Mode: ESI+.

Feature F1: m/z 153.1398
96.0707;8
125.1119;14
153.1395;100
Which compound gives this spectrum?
Ion formula C9H17N2+; adduct and structure open. A better scan would help confirm this. Eluted at 10.7 min.

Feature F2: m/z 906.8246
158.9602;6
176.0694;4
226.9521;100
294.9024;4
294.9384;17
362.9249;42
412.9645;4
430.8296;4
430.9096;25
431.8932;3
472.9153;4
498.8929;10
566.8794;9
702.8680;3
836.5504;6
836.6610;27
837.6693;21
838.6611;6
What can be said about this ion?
Likely salt cluster ion: C13H13O26Na14+. A better scan would help confirm this. Eluted at 10.5 min.

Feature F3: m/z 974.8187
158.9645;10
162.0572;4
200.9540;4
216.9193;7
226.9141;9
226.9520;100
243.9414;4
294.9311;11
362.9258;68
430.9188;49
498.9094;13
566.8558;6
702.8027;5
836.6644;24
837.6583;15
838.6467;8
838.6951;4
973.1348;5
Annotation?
Ion formula probably C63H108NO6+. A better scan would help confirm this. Much of the strong signal is not assigned to this ion. Eluted at 10.5 min.

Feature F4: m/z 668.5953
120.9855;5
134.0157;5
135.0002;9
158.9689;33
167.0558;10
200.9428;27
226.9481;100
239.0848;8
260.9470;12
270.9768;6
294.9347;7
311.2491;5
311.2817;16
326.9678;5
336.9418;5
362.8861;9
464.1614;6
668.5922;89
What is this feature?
Ion formula probably C42H79NNaO3+. Another ion of the same compound would help confirm this. Much of the strong signal is not assigned to this ion. Eluted at 10.7 min.

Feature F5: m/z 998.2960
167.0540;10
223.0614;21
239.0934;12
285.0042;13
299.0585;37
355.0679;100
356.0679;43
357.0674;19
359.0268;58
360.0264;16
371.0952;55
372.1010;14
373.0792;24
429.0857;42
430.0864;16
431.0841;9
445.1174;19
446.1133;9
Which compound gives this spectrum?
Reads as siloxane background ion. Eluted at 10.2 min.

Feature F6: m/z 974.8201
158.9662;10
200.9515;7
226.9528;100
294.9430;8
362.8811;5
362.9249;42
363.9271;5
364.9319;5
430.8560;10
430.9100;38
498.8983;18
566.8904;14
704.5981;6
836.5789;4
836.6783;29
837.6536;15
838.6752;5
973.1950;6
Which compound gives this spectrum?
Ion formula probably C63H108NO6+. A better scan would help confirm this. Much of the strong signal is not assigned to this ion. Eluted at 10.5 min.

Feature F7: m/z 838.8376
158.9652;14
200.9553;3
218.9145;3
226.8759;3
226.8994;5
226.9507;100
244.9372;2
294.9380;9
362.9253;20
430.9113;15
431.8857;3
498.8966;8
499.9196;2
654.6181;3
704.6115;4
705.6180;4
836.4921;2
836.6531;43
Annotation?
Likely salt cluster ion: C12H8O20F6Na11+. Eluted at 10.5 min.

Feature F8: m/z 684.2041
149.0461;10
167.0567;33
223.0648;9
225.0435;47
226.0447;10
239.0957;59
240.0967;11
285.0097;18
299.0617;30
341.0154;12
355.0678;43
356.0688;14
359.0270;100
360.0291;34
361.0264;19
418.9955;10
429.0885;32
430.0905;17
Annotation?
Reads as siloxane background ion. Eluted at 10.3 min.

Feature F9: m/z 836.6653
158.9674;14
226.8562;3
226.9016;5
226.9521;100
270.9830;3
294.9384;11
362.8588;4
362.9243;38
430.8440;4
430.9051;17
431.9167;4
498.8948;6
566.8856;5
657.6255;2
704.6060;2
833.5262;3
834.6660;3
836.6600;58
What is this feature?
Ion formula probably C47H91NNaO9+. Another ion of the same compound would help confirm this. Much of the strong signal is not assigned to this ion. Eluted at 10.5 min.

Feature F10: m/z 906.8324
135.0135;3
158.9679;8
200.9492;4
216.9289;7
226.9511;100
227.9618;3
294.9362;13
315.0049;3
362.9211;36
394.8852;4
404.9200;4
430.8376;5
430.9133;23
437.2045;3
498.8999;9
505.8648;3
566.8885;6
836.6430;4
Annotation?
Likely salt cluster ion: C13H9O22F6Na12+. A better scan would help confirm this. Eluted at 10.4 min.

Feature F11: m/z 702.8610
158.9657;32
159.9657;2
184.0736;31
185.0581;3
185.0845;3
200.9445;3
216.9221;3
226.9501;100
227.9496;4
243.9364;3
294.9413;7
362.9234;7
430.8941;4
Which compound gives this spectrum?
Likely salt cluster ion: C7H14O21P2Na9+. A better scan would help confirm this. Eluted at 10.3 min.

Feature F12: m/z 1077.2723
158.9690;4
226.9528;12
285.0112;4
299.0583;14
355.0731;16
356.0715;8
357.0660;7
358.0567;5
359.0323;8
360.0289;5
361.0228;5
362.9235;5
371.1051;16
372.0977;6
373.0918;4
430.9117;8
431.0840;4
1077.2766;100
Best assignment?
Reads as siloxane background ion. A better scan would help confirm this. Eluted at 10.9 min.

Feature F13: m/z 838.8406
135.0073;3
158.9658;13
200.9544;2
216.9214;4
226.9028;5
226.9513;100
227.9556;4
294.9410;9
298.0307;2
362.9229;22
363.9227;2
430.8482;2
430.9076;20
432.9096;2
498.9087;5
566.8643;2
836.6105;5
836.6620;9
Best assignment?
Likely salt cluster ion: C12H8O20F6Na11+. Eluted at 10.7 min.

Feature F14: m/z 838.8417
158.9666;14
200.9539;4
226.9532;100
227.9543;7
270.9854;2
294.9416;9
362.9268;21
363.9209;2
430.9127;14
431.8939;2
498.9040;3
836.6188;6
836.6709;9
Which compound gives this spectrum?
Likely salt cluster ion: C12H8O20F6Na11+. Eluted at 10.7 min.

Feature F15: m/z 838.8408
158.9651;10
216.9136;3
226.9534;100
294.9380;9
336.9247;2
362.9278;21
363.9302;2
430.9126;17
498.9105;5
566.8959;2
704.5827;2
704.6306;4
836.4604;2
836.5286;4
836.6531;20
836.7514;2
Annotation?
Likely salt cluster ion: C12H8O20F6Na11+. Eluted at 10.6 min.

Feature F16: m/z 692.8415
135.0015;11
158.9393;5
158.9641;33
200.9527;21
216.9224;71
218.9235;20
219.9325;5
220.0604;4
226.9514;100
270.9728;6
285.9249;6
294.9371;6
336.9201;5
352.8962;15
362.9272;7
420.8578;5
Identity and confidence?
Reads as inorganic or metal-containing ion. Eluted at 10.2 min.

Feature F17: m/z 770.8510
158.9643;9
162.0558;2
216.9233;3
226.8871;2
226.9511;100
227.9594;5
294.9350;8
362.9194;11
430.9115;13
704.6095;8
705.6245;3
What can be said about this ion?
Likely salt cluster ion: C11H7O18F6Na10+. Eluted at 10.5 min.

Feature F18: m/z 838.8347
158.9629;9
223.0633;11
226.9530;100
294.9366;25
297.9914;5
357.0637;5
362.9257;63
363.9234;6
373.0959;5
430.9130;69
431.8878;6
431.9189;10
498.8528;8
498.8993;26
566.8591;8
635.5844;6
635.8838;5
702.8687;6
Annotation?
Likely salt cluster ion: C12H8O20F6Na11+. Eluted at 10.2 min.

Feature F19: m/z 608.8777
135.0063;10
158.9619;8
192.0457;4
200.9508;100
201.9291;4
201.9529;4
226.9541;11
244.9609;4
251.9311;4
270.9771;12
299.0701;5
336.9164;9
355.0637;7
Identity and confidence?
Reads as inorganic or metal-containing ion. Eluted at 10.5 min.

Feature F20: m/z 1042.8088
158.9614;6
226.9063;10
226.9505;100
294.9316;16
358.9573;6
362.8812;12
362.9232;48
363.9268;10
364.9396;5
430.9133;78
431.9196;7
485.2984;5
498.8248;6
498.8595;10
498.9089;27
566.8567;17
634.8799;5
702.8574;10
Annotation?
Ion formula probably C64H109NNaO8+. Another ion of the same compound would help confirm this. Much of the strong signal is not assigned to this ion. Eluted at 10.8 min.

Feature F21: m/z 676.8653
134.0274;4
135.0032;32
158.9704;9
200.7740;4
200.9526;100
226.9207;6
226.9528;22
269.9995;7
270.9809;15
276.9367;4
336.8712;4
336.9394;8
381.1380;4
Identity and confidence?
Reads as inorganic or metal-containing ion. Eluted at 10.7 min.

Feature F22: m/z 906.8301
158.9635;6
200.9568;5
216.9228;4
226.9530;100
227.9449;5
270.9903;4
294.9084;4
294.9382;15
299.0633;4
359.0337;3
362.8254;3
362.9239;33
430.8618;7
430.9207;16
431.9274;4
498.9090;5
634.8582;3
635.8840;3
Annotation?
Likely salt cluster ion: C13H13O26Na14+. Eluted at 10.3 min.

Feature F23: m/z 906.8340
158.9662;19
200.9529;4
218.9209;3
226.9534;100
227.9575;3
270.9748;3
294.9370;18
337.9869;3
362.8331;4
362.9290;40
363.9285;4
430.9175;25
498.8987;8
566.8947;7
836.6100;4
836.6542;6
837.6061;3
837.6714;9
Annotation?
Likely salt cluster ion: C13H9O22F6Na12+. A better scan would help confirm this. Eluted at 10.4 min.

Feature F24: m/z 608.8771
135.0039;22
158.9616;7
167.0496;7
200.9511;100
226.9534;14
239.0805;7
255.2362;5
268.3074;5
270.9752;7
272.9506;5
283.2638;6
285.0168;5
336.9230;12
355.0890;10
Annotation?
Reads as inorganic or metal-containing ion. Eluted at 10.4 min.

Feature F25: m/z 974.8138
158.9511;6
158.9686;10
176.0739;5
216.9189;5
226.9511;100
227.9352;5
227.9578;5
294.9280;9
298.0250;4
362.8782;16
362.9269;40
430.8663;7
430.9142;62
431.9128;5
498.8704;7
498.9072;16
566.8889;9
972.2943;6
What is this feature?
Likely salt cluster ion: C14H14O28Na15+. Eluted at 10.3 min.

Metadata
Source given for the study: animalia
Acquired on: maXis
Preparation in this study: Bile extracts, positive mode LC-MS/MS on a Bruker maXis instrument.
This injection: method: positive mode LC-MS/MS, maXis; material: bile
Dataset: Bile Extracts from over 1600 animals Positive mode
